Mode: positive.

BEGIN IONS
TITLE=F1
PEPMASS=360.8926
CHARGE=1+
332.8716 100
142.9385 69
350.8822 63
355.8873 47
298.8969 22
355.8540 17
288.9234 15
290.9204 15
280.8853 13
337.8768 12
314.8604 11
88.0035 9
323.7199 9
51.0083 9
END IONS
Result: Reads as inorganic or metal-containing ion. It comes off at 15.3 min. Energy setting: 35.

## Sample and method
Mass spectrometer: Q Exactive
Sample: material: marine particulate matter on filter; setting: Puget Sound seawater, 8 m depth, summer; dose: 90 nM; time: 6 hours; latitude and longitude as deposited: 48.15 N, 123.01 W; treatment: 13C7,15N-labelled homarine; method: HILIC positive mode DDA
Project: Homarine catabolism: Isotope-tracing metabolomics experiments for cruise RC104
